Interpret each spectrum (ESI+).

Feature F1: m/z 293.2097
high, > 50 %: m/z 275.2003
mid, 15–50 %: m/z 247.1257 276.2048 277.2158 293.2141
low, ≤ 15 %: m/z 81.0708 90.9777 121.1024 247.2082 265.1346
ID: Ion formula probably C18H29O3+. This scan alone may not settle the call. It comes off at 5.8 min.
Fragment ions: 81.0708: C6H9+; 121.1024: C9H13+; 275.2003: C18H27O2+ (loss of H2O); 293.2141: C18H29O3+ (precursor)

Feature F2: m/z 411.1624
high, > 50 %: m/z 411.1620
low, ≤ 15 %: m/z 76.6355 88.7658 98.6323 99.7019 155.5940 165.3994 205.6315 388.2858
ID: Ion formula C18H28NaO9+; adduct and structure open. Another ion of the same compound would help confirm this. It comes off at 5.5 min.

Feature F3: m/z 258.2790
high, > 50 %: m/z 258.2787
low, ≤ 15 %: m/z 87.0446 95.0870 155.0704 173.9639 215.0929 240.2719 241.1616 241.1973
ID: Ion formula probably C16H36NO+. This scan alone may not settle the call. It comes off at 5.5 min.

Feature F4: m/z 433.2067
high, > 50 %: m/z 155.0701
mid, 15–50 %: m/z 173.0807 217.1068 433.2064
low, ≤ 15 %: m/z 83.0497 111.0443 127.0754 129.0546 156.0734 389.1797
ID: [M+H]+ of C20H32O10; best candidate, uncertain: 1,4,7,14,17,20-hexaoxacyclohexacosane-8,13,21,26-tetrone, O=C1CCCCC(=O)OCCOCCOC(=O)CCCCC(=O)OCCOCCO1. Likely class: Carboxylic acids and derivatives. It comes off at 5.7 min.
Chance of each structure for C20H32O10 [M+H]+: 1,4,7,14,17,20-hexaoxacyclohexacosane-8,13,21,26-tetrone, O=C1CCCCC(=O)OCCOCCOC(=O)CCCCC(=O)OCCOCCO1 0.67; not listed 0.33
Fragment ions: 83.0497: C5H7O+; 111.0443: C6H7O2+; 127.0754: C7H11O2+; 129.0546: C6H9O3+; 155.0701: C8H11O3+; 173.0807: C8H13O4+; 217.1068: C10H17O5+; 433.2064: C20H33O10+ (precursor)

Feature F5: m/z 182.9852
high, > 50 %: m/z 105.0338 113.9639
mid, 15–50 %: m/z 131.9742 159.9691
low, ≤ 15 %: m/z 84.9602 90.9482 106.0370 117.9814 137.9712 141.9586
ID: Reads as inorganic or metal-containing ion. It comes off at 5.8 min.

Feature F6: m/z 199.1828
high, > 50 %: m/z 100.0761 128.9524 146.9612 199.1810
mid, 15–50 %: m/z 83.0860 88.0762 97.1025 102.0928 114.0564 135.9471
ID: By mass alone: 100.0761 C5H10NO+, 88.0762 C4H10NO+, 83.0860 C6H11+. It comes off at 5.8 min.

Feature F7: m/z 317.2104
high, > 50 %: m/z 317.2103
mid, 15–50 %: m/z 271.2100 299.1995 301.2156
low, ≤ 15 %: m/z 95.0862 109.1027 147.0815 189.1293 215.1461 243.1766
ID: Ion formula C20H29O3+; adduct and structure open. It comes off at 5.7 min.

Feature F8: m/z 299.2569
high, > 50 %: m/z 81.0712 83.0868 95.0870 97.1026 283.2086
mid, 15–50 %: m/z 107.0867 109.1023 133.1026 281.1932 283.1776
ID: Ion formula probably C18H35O3+. It comes off at 5.8 min.

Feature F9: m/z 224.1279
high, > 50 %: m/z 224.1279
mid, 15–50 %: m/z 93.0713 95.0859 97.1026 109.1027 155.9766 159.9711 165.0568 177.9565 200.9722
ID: Ion formula probably C12H18NO3+. Much of the strong signal is not assigned to this ion. It comes off at 5.6 min.

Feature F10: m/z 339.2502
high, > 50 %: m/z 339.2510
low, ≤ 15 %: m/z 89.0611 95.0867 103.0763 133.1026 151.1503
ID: Ion formula probably C18H36NaO4+. It comes off at 5.8 min.
Chance of each structure for C18H36O4 [M+Na]+: 9,10-Dihydroxystearic acid, CCCCCCCCC(O)C(O)CCCCCCCC(=O)O 0.30; 2-(2-hydroxyethoxy)ethyl tetradecanoate, CCCCCCCCCCCCCC(=O)OCCOCCO 0.07; not listed 0.63
Fragment ions: 95.0867: C7H11+; 103.0763: C5H11O2+; 133.1026: C10H13+; 339.2510: C18H36NaO4+ (precursor)

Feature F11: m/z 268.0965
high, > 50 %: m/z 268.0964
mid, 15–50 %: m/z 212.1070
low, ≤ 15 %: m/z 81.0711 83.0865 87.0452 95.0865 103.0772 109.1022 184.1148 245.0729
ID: Ion formula probably C16H14NO3+. Likely class: Coumarins and derivatives. It comes off at 5.3 min.
Chance of each structure for C16H15NO4 [M+H-H2O]+: Coumarin 343, O=C(O)c1cc2cc3c4c(c2oc1=O)CCCN4CCC3 0.30; not listed 0.70
Fragment ions: 81.0711: C6H9+; 87.0452: C4H7O2+; 212.1070: C14H14NO+ (loss of C2O2); 268.0964: C16H14NO3+ (precursor)

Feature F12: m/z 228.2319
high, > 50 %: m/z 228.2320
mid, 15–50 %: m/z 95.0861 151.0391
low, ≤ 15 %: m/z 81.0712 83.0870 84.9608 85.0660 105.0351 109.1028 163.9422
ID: Ion formula probably C14H30NO+. May be an in-source fragment. It comes off at 5.7 min.

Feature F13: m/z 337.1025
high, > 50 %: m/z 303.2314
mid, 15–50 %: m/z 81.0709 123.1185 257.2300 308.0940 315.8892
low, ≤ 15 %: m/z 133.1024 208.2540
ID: By mass alone: 133.1024 C10H13+, 81.0709 C6H9+. It comes off at 5.6 min.

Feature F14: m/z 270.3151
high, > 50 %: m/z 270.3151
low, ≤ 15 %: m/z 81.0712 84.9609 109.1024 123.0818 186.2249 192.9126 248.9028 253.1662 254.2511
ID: Ion formula probably C18H40N+. It comes off at 5.6 min.

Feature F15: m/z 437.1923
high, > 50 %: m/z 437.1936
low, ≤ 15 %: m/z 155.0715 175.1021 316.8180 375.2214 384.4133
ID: Ion formula probably C24H30NaO6+. It comes off at 5.4 min.

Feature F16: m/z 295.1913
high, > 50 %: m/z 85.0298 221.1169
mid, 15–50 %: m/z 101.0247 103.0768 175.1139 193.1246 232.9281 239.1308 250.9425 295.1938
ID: Ion formula C17H27O4+; adduct and structure open. It comes off at 5.3 min.

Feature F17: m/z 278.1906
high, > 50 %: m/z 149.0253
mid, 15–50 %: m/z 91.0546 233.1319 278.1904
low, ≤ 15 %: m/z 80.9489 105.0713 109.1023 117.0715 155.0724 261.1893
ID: Ion formula C20H24N+; adduct and structure open. This scan alone may not settle the call. It comes off at 5.8 min.

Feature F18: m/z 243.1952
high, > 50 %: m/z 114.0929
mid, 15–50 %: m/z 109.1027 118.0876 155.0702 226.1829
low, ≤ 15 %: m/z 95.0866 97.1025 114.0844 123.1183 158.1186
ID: Ion formula C14H27O3+; adduct and structure open. This scan alone may not settle the call. Much of the strong signal is not assigned to this ion. It comes off at 5.4 min.

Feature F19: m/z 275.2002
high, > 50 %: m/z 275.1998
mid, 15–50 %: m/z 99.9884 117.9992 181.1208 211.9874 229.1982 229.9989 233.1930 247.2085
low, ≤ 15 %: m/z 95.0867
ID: Ion formula probably C18H27O2+. This scan alone may not settle the call. It comes off at 5.7 min.

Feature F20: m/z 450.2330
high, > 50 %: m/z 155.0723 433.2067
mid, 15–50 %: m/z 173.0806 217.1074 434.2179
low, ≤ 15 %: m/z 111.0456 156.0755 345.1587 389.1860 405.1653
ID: Ion formula C20H36NO10+; adduct and structure open. Likely class: Carboxylic acids and derivatives. It comes off at 5.6 min.
Fragment ions: 173.0806: C8H13O4+; 217.1074: C10H17O5+; 433.2067: C20H33O10+ (loss of NH3); 434.2179: C20H34O10+•

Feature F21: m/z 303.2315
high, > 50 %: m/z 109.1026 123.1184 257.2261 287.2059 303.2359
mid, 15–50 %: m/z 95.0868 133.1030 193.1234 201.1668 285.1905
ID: Ion formula C20H31O2+; adduct and structure open. It comes off at 5.6 min.

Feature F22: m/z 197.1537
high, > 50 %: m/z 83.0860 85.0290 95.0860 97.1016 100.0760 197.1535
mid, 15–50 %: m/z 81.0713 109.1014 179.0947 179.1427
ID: Ion formula probably C12H21O2+. It comes off at 5.6 min.
Fragment ions: 83.0860: C6H11+; 85.0290: C4H5O2+; 95.0860: C7H11+; 97.1016: C7H13+; 109.1014: C8H13+ (loss of C4H8O2); 179.1427: C12H19O+ (loss of H2O); 197.1535: C12H21O2+ (precursor)

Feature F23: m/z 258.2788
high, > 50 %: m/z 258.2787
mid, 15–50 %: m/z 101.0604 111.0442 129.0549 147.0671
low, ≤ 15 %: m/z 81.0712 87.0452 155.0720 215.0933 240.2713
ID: Unassigned. It comes off at 5.8 min.

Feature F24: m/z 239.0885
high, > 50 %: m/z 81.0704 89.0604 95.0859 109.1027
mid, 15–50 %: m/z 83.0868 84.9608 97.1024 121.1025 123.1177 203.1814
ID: By mass alone: 95.0859 C7H11+, 89.0604 C4H9O2+, 81.0704 C6H9+. Commonly read as 89.0604 (polyethylene glycol unit), though other structures fit. It comes off at 5.8 min.

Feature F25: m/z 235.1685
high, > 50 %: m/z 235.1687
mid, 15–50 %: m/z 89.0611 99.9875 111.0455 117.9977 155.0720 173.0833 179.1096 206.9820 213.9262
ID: Not annotated. It comes off at 5.5 min.

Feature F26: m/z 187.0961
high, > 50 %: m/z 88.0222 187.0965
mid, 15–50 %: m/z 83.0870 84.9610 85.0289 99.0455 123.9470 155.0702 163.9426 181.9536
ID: Ion formula C9H15O4+; adduct and structure open. This scan alone may not settle the call. It comes off at 5.3 min.

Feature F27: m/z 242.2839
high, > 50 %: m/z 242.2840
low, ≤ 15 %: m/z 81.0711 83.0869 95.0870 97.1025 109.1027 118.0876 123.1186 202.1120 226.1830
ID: Ion formula probably C16H36N+. It comes off at 5.3 min.

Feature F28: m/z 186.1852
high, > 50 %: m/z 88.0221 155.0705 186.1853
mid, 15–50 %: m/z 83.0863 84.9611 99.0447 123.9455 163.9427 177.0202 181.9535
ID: Ion formula probably C11H24NO+. Much of the strong signal is not assigned to this ion. It comes off at 5.4 min.

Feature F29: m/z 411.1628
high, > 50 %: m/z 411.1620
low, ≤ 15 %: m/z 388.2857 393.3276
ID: Ion formula probably C18H28NaO9+. Another ion of the same compound would help confirm this. It comes off at 5.8 min.

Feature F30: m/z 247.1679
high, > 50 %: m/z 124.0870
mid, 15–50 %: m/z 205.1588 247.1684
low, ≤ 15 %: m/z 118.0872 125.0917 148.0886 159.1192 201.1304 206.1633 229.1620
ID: Ion formula probably C12H19N6+. This scan alone may not settle the call. It comes off at 5.4 min.
Fragment ions: 124.0870: C6H10N3+; 247.1684: C12H19N6+ (precursor)

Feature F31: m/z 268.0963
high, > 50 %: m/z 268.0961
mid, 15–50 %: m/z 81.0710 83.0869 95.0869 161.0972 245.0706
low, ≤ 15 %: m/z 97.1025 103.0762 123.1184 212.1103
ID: Ion formula C16H14NO3+; adduct and structure open. This scan alone may not settle the call. It comes off at 5.7 min.

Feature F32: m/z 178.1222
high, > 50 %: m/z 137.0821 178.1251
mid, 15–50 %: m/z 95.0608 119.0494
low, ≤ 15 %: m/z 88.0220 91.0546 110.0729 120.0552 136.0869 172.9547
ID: Losses from the precursor: C3H9N to 119.0494. By mass alone: 136.0869 C7H10N3+, 91.0546 C7H7+. It comes off at 5.5 min.

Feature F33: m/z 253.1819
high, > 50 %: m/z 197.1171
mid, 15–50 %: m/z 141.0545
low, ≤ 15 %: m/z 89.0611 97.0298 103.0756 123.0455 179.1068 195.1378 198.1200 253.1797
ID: Ion formula probably C15H25O3+. It comes off at 5.6 min.
Fragment ions: 103.0756: C5H11O2+; 123.0455: C7H7O2+; 141.0545: C7H9O3+; 179.1068: C11H15O2+ (loss of C4H10O); 195.1378: C12H19O2+ (loss of C3H6O); 197.1171: C11H17O3+ (loss of C4H8); 253.1797: C15H25O3+ (precursor)

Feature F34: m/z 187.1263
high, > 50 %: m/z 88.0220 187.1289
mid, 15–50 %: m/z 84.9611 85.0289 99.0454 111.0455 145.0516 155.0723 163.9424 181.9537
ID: Not annotated. It comes off at 5.3 min.

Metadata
MS platform: Q Exactive
Preparation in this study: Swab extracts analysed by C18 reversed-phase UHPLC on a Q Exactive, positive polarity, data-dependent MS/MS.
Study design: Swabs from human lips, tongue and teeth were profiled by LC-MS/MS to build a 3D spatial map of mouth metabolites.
Run type: standard
Method: C18 RP-UHPLC, Q Exactive, positive mode
Dataset: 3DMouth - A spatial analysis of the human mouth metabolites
Tags: Human, Swab, Mouth, Teeth
Repository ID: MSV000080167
